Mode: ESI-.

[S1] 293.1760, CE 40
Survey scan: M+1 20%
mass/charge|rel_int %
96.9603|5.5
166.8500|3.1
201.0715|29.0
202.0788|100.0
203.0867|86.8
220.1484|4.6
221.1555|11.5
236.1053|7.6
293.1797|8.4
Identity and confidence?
Ion formula probably C17H25O4-. Some main peaks are unassigned, so the spectrum may be mixed. Elutes at 474 s.

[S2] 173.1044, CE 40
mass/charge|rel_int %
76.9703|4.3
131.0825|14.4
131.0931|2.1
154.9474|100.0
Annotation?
[M-H]- of C6H14N4O2, probably Arginine, NC(N)=NCCCC(N)C(=O)O. Some main peaks are unassigned, so the spectrum may be mixed. The spectrum may be mixed. Elutes at 478 s.

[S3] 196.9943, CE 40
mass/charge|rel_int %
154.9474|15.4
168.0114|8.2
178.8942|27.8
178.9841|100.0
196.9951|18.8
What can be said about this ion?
Likely inorganic or metal-containing ion. Estimated probability 0.80. The spectrum may be mixed. Elutes at 475 s.

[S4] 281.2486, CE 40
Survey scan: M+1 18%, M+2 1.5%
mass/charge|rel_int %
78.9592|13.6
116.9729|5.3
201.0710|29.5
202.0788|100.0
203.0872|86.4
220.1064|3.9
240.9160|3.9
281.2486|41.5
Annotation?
The ion is C18H33O2-. Some main peaks are unassigned, so the spectrum may be mixed. Elutes at 471 s.

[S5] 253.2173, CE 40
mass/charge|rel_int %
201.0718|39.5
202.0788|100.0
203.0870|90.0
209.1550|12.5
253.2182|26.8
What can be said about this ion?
Ion C16H29O2-, likely [M-H]- of C16H30O2; structure open. Some main peaks are unassigned, so the spectrum may be mixed. The spectrum may be mixed. Elutes at 474 s.

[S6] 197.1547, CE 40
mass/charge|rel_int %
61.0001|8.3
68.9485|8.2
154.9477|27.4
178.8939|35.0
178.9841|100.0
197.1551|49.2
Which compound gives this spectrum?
Ion formula probably C12H21O2-. Some main peaks are unassigned, so the spectrum may be mixed. The spectrum may be mixed. Elutes at 476 s.

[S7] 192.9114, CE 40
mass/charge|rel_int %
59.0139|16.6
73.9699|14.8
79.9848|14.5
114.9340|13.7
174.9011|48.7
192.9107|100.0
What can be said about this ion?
Likely inorganic or metal-containing ion. Estimated probability 0.65. Elutes at 475 s.

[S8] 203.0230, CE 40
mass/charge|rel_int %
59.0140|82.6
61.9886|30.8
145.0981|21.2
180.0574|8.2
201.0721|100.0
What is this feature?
Small ions: 59.0140 C2H3O2-. The spectrum may be mixed. Elutes at 477 s.

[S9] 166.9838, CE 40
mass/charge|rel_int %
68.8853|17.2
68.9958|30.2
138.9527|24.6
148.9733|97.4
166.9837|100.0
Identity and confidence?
Likely inorganic or metal-containing ion. Estimated probability 0.65. Elutes at 472 s.

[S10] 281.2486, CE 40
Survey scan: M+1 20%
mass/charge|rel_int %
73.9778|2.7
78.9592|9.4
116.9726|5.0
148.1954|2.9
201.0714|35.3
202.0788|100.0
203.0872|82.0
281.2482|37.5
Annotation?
The ion is C18H33O2-. Some main peaks are unassigned, so the spectrum may be mixed. Elutes at 477 s.

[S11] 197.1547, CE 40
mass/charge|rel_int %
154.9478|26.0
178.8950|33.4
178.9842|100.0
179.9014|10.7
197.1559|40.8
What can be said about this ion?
Ion formula probably C12H21O2-. Some main peaks are unassigned, so the spectrum may be mixed. The spectrum may be mixed. Elutes at 470 s.

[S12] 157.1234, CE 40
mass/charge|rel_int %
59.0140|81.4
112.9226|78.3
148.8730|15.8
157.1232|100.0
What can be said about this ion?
Ion C9H17O2-, likely [M-H]- of C9H18O2; structure open. The spectrum may be mixed. Elutes at 472 s.

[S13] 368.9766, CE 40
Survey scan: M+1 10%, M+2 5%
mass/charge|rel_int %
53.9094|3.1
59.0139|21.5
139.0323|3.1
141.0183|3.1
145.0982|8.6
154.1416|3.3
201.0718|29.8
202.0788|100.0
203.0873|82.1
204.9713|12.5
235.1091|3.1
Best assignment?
Small ions: 145.0982 C6H13N2O2-, 59.0139 C2H3O2-. Elutes at 471 s.

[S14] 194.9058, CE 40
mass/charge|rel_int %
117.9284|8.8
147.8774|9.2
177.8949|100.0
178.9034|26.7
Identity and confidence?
Likely inorganic or metal-containing ion. Estimated probability 0.80. Elutes at 474 s.

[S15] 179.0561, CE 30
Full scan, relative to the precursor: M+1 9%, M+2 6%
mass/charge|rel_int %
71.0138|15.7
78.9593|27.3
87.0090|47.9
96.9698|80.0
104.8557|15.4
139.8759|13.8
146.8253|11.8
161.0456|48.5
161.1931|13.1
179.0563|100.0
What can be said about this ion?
The ion is C6H11O6-. Elutes at 478 s.

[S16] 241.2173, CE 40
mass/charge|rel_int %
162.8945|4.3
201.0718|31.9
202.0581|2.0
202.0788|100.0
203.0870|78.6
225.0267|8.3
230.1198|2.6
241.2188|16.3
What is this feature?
The ion is C15H29O2-. Some main peaks are unassigned, so the spectrum may be mixed. The spectrum may be mixed. Elutes at 473 s.

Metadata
Instrument: Thermo Orbitrap Exploris 120
Preparation in this study: Cells extracted with cold 80% methanol, sonicated, dried and reconstituted. HILIC (Z-HILIC) LC with Orbitrap Exploris 120, negative ESI, full scan m/z 70-1050 at 120000 resolution, data-dependent MS2.
Run type: pooled QC
Run details: chromatography: HILIC; Atlantis Premier BEH Z-HILIC Column (2.1 × 100 mm, 1.7 μm); material: Tumor cells
Title: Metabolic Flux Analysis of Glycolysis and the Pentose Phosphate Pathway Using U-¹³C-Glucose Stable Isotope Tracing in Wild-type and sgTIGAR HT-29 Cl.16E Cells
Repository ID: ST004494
